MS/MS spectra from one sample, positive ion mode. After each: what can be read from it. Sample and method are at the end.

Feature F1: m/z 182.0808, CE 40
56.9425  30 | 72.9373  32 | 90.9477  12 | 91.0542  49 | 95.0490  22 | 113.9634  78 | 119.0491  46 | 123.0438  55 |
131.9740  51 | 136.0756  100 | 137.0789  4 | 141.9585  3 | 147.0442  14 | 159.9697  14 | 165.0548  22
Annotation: [M+H]+ of C9H11NO3; probably Tyrosine, NC(Cc1ccc(O)cc1)C(=O)O or a near isomer. Class: Carboxylic acids and derivatives. Retention time: 10.0 min.
Possible structures for C9H11NO3 [M+H]+ (probability): 0.46 Tyrosine, NC(Cc1ccc(O)cc1)C(=O)O; 0.54 not listed
Peak assignments: 165.0548: C9H9O3+ (NH3 lost); 147.0442: C9H7O2+ (H2O + NH3 lost); 136.0756: C8H10NO+ (CH2O2 lost); 123.0438: C7H7O2+ (C2H5NO lost); 119.0491: C8H7O+ (CH5NO2 lost); 95.0490: C6H7O+ (C3H5NO2 lost); 91.0542: C7H7+ (C2H5NO3 lost)

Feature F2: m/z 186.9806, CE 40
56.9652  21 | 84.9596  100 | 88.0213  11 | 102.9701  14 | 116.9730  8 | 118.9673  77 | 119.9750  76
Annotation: Reads as inorganic or metal-containing ion. Retention time: 10.3 min.

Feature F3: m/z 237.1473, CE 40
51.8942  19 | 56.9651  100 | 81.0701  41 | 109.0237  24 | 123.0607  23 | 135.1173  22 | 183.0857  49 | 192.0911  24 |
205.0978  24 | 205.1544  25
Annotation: No annotation. Retention time: 10.3 min.

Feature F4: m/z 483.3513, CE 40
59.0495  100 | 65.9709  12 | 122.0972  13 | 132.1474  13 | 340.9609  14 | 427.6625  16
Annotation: Likely PPG (8), CC(O)COC(C)COC(C)COC(C)COC(C)COC(C)COC(C)COC(C)CO (C24H50O9, [M+H]+). Retention time: 10.4 min.
Possible structures for C24H50O9 [M+H]+ (probability): 0.76 PPG (8), CC(O)COC(C)COC(C)COC(C)COC(C)COC(C)COC(C)COC(C)CO; 0.24 not listed
Peak assignments: 59.0495: C3H7O+

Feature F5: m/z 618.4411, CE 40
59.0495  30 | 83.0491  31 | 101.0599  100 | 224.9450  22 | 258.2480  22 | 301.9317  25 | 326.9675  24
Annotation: No annotation. Retention time: 10.4 min.

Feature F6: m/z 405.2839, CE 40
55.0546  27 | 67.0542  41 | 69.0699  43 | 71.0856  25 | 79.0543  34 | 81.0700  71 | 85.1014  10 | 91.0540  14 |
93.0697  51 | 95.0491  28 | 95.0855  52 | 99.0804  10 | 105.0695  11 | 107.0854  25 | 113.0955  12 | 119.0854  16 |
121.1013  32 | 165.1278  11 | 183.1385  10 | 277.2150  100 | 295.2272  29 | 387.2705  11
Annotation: Likely formula C21H40O7 ([M+H]+, ion C21H41O7+). Class: Fatty Acyls. Retention time: 10.5 min.
Peak assignments: 295.2272: C18H31O3+; 183.1385: C11H19O2+; 165.1278: C11H17O+; 121.1013: C9H13+; 119.0854: C9H11+; 113.0955: C7H13O+; 107.0854: C8H11+; 105.0695: C8H9+; 99.0804: C6H11O+; 95.0855: C7H11+; 95.0491: C6H7O+; 93.0697: C7H9+; 91.0540: C7H7+; 85.1014: C6H13+; 81.0700: C6H9+; 79.0543: C6H7+; 71.0856: C5H11+; 69.0699: C5H9+; 67.0542: C5H7+; 55.0546: C4H7+

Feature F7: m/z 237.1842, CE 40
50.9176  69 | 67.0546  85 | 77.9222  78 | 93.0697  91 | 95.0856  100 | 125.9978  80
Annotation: Best ion formula, uncertain: C15H25O2+. Retention time: 10.5 min.
Peak assignments: 95.0856: C7H11+; 93.0697: C7H9+; 67.0546: C5H7+

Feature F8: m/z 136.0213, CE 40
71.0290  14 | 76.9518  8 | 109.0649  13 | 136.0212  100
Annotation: Best ion formula, uncertain: C7H6NS+. Retention time: 10.6 min.

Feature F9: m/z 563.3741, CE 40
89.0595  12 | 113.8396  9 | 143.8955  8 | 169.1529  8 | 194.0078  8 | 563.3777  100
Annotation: Best ion formula, uncertain: C27H56NaO10+. This ion alone may not settle the call. Retention time: 10.8 min.

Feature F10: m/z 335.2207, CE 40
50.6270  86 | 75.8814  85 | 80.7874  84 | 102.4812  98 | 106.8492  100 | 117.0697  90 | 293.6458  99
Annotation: Best ion formula, uncertain: C20H31O4+. Much of the strong signal is not assigned to this ion. Retention time: 10.8 min.

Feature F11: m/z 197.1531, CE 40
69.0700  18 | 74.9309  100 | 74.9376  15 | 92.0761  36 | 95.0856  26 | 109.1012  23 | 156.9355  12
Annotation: Likely formula C12H20O2 ([M+H]+, ion C12H21O2+). Much of the strong signal is not assigned to this ion. Retention time: 11.1 min.

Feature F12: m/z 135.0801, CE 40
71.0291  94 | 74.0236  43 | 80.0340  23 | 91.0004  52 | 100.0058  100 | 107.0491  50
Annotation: Best ion formula, uncertain: C9H11O+. Much of the strong signal is not assigned to this ion. Retention time: 11.1 min.

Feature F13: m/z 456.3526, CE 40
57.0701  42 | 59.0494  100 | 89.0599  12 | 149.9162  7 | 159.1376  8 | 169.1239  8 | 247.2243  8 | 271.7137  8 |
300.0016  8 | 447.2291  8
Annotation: Likely formula C22H46O8 ([M+NH4]+, ion C22H50NO8+). Class: Organooxygen compounds. Retention time: 11.2 min.
Peak assignments: 159.1376: C9H19O2+; 89.0599: C4H9O2+; 59.0494: C3H7O+; 57.0701: C4H9+

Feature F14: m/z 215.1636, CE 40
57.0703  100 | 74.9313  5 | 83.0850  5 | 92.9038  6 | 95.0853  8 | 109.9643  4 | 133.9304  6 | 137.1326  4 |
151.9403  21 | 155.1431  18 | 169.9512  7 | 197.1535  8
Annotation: Likely formula C12H22O3 ([M+H]+, ion C12H23O3+). Retention time: 11.3 min.
Peak assignments: 197.1535: C12H21O2+ (H2O lost); 155.1431: C10H19O+ (C2H4O2 lost); 137.1326: C10H17+ (C2H6O3 lost); 95.0853: C7H11+; 83.0850: C6H11+; 57.0703: C4H9+

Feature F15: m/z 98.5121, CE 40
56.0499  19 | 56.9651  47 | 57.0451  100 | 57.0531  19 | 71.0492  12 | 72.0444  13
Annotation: Unknown. Retention time: 11.3 min.

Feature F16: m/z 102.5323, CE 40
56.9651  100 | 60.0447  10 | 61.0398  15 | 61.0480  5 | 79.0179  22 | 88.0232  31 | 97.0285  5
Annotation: Unknown. The spectrum may be mixed. Retention time: 11.4 min.

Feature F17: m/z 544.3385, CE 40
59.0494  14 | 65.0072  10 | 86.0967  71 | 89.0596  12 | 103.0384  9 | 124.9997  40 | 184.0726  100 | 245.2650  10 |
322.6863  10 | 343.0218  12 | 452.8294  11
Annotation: Likely the lipid LPC 20:4 (C28H50NO7P, [M+H]+). Retention time: 11.5 min.
Peak assignments: 184.0726: C5H15NO4P+; 124.9997: C2H6O4P+; 103.0384: C4H7O3+; 86.0967: C5H12N+; 59.0494: C3H7O+

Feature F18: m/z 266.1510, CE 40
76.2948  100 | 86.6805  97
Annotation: Ion formula C13H25KNO2+; adduct and structure open. This ion alone may not settle the call. Much of the strong signal is not assigned to this ion. Retention time: 11.5 min.

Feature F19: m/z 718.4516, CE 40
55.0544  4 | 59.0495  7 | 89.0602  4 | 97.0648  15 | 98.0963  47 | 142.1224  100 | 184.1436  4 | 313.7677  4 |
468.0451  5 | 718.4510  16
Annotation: Tentatively CCC1CCCC(OC2CCC(N(C)C)C(C)O2)C(C)C(=O)C2=CC3C(C=CC4CC(OC5OC(C)C(OC)C(O)C5OC)CC43)C2CC(=O)O1 or a related isomer (C40H63NO10, [M+H]+). Class: Organooxygen compounds. Retention time: 11.6 min.
Possible structures for C40H63NO10 [M+H]+ (probability): 0.07 CCC1CCCC(OC2CCC(N(C)C)C(C)O2)C(C)C(=O)C2=CC3C(C=CC4CC(OC5OC(C)C(OC)C(O)C5OC)CC43)C2CC(=O)O1; 0.04 Spinosyn K, CCC1CCCC(OC2CCC(N(C)C)C(C)O2)C(C)C(=O)C2=CC3C(C=CC4CC(OC5OC(C)C(O)C(OC)C5OC)CC43)C2CC(=O)O1; 0.03 Spinosyn H, CCC1CCCC(OC2CCC(N(C)C)C(C)O2)C(C)C(=O)C2=CC3C(C=CC4CC(OC5OC(C)C(OC)C(OC)C5O)CC43)C2CC(=O)O1; 0.86 not listed
Peak assignments: 718.4510: precursor; 142.1224: C8H16NO+; 98.0963: C6H12N+; 97.0648: C6H9O+; 59.0495: C3H7O+; 55.0544: C4H7+

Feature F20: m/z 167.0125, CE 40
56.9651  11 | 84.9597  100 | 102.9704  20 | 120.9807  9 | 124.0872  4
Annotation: Reads as inorganic or metal-containing ion. Retention time: 11.8 min.

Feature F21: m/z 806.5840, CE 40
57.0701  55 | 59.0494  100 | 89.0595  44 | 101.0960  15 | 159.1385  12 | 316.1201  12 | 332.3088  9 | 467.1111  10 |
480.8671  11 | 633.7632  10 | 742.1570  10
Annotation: Likely formula C39H80O15 ([M+NH4]+, ion C39H84NO15+). Class: Organooxygen compounds. This scan alone may not settle the call. Retention time: 11.9 min.
Peak assignments: 159.1385: C9H19O2+; 101.0960: C6H13O+; 89.0595: C4H9O2+; 59.0494: C3H7O+; 57.0701: C4H9+

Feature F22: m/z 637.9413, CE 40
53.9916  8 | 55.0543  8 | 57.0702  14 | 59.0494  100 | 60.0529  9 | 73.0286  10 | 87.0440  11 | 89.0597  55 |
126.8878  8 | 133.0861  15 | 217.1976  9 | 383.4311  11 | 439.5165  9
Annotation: Ranked ion formulas (unconfirmed): C15H14NO23P2+ 0.46. Retention time: 12.0 min.

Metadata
Organism: Canis lupus familiaris
MS platform: Thermo Q Exactive Orbitrap
Material: serum
Sample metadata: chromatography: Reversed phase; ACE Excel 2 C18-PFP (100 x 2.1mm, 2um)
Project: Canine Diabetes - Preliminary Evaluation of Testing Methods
